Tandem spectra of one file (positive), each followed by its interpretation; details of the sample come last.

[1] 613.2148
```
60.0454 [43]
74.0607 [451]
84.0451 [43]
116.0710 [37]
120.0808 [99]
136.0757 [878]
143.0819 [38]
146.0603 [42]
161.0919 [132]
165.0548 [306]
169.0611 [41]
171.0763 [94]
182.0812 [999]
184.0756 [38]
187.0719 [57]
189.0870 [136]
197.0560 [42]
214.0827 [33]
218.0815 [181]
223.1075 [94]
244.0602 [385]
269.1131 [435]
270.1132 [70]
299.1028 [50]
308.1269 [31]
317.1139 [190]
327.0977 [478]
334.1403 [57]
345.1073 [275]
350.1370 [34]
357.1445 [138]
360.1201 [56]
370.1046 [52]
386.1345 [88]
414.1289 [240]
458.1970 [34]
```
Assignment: Ion formula probably C28H37O15+. This scan alone may not settle the call. Much of the strong signal is not assigned to this ion. It comes off at 5.0 min.

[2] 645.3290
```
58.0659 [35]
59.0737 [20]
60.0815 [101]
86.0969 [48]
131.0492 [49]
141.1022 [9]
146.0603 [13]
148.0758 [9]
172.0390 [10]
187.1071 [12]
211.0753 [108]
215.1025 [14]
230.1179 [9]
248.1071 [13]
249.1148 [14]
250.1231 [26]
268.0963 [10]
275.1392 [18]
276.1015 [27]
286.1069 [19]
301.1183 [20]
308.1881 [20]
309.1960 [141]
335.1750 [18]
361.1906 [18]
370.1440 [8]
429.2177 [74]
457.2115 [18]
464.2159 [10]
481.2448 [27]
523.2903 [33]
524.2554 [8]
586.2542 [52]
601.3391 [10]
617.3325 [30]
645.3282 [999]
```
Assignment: Ion formula probably C36H45N4O7+. This scan alone may not settle the call. It comes off at 5.0 min.
Annotated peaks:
m/z 645.3282 C36H45N4O7+ (precursor)
m/z 617.3325 C35H45N4O6+ loss of CO
m/z 601.3391 C35H45N4O5+ loss of CO2
m/z 586.2542 C33H36N3O7+ loss of C3H9N
m/z 524.2554 C32H34N3O4+ loss of C4H11NO3
m/z 523.2903 C29H39N4O5+ loss of C7H6O2
m/z 481.2448 C26H33N4O5+ loss of C10H12O2
m/z 457.2115 C28H29N2O4+ loss of C8H16N2O3
m/z 429.2177 C27H29N2O3+
m/z 370.1440 C24H20NO3+
m/z 361.1906 C23H25N2O2+
m/z 335.1750 C21H23N2O2+
m/z 309.1960 C20H25N2O+
m/z 308.1881 C20H24N2O+•
m/z 301.1183 C16H17N2O4+
m/z 286.1069 C16H16NO4+
m/z 276.1015 C18H14NO2+
m/z 275.1392 C15H19N2O3+
m/z 268.0963 C16H14NO3+
m/z 250.1231 C17H16NO+
m/z 248.1071 C17H14NO+
m/z 230.1179 C14H16NO2+
m/z 215.1025 C9H15N2O4+
m/z 211.0753 C14H11O2+
m/z 187.1071 C8H15N2O3+
m/z 172.0390 C10H6NO2+
m/z 148.0758 C9H10NO+
m/z 146.0603 C9H8NO+
m/z 141.1022 C7H13N2O+
m/z 131.0492 C9H7O+
m/z 86.0969 C5H12N+
m/z 60.0815 C3H10N+
m/z 58.0659 C3H8N+

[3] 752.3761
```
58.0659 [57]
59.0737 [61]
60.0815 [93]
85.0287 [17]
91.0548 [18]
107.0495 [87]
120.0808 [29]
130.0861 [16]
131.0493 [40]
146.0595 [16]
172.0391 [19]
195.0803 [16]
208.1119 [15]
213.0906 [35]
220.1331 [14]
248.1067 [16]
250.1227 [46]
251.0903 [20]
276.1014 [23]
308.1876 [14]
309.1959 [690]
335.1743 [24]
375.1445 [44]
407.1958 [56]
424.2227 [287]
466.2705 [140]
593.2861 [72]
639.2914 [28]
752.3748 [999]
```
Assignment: Small ions: 107.0495 C7H7O+, 60.0815 C3H10N+, 58.0659 C3H8N+. No formula scored well. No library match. It comes off at 5.0 min.

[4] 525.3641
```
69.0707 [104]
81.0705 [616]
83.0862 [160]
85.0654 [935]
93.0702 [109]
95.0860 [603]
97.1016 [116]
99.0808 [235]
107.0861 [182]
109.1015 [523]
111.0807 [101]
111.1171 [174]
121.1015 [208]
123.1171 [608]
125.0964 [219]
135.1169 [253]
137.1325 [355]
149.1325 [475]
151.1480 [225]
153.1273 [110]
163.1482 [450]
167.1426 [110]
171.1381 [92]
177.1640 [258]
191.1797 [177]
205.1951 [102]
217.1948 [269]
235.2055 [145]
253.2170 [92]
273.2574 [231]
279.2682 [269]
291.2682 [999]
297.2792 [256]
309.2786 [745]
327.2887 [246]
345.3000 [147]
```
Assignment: Losses from the precursor: C6H12O6 to 345.3000. Small ions: 163.1482 C12H19+, 151.1480 C11H19+, 149.1325 C11H17+, 137.1325 C10H17+, 135.1169 C10H15+, 125.0964 C8H13O+, 123.1171 C9H15+, 121.1015 C9H13+, 111.1171 C8H15+, 111.0807 C7H11O+, 109.1015 C8H13+, 107.0861 C8H11+, 99.0808 C6H11O+, 97.1016 C7H13+, 95.0860 C7H11+, 93.0702 C7H9+, 85.0654 C5H9O+, 83.0862 C6H11+, 81.0705 C6H9+, 69.0707 C5H9+. No formula scored well. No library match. It comes off at 5.0 min.

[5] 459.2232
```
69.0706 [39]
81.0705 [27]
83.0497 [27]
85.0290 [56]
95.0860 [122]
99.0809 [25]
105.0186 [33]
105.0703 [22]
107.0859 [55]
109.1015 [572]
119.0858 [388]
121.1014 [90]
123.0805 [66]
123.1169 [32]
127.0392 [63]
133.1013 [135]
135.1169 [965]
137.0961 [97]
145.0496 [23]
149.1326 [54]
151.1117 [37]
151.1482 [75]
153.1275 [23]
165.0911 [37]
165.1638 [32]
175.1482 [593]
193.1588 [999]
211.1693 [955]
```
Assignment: [M+H]+ of C22H34O10; a weak lead is CC1=CC(=O)CC(C)(C)C1CCC(C)OC1OC(COC(=O)CC(=O)O)C(O)C(O)C1O or something close to it. Likely class: Fatty Acyls. It comes off at 5.1 min.
Candidates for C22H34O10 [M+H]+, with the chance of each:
CC1=CC(=O)CC(C)(C)C1CCC(C)OC1OC(COC(=O)CC(=O)O)C(O)C(O)C1O: 0.70
none of these: 0.30
Annotated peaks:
m/z 211.1693 C13H23O2+
m/z 193.1588 C13H21O+
m/z 175.1482 C13H19+
m/z 151.1482 C11H19+
m/z 149.1326 C11H17+
m/z 137.0961 C9H13O+
m/z 135.1169 C10H15+
m/z 133.1013 C10H13+
m/z 127.0392 C6H7O3+
m/z 123.0805 C8H11O+
m/z 121.1014 C9H13+
m/z 119.0858 C9H11+
m/z 109.1015 C8H13+
m/z 107.0859 C8H11+
m/z 95.0860 C7H11+
m/z 85.0290 C4H5O2+

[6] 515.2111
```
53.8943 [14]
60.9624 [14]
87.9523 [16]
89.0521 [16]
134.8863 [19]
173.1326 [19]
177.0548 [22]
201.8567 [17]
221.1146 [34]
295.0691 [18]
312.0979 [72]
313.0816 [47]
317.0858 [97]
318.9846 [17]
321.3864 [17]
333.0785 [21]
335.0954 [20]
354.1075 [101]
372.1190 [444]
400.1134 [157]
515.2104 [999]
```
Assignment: The ion is C22H36NaO12+. This scan alone may not settle the call. It comes off at 5.1 min.

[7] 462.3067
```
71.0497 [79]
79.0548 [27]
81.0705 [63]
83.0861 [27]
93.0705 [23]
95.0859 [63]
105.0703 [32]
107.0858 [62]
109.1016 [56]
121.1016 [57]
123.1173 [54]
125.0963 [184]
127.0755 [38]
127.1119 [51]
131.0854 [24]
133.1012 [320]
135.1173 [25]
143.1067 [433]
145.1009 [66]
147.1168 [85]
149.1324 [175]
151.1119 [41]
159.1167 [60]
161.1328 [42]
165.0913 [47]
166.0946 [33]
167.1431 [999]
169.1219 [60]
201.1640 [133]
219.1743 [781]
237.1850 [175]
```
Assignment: C23H44NO8+; most likely C23H40O8 as [M+NH4]+. No structure assigned. It comes off at 5.2 min.
Annotated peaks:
m/z 237.1850 C15H25O2+
m/z 219.1743 C15H23O+
m/z 201.1640 C15H21+
m/z 169.1219 C10H17O2+
m/z 167.1431 C11H19O+
m/z 165.0913 C10H13O2+
m/z 161.1328 C12H17+
m/z 159.1167 C12H15+
m/z 151.1119 C10H15O+
m/z 149.1324 C11H17+
m/z 147.1168 C11H15+
m/z 145.1009 C11H13+
m/z 143.1067 C8H15O2+
m/z 133.1012 C10H13+
m/z 127.1119 C8H15O+
m/z 125.0963 C8H13O+
m/z 123.1173 C9H15+
m/z 121.1016 C9H13+
m/z 109.1016 C8H13+
m/z 107.0858 C8H11+
m/z 95.0859 C7H11+
m/z 81.0705 C6H9+
m/z 71.0497 C4H7O+

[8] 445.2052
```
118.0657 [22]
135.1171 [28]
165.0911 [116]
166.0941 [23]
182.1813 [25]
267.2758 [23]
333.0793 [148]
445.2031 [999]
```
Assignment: Small ions: 135.1171 C10H15+, 118.0657 C8H8N+. No formula scored well. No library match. It comes off at 5.2 min.

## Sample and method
Sample origin: Hydnophytum simplex
Mass spectrometer: Orbitrap Fusion
Study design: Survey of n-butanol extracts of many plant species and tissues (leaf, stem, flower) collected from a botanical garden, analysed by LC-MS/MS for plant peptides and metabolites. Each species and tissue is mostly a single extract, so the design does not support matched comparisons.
Setting: botanical garden, adult live plants
Material: leaf
Dataset: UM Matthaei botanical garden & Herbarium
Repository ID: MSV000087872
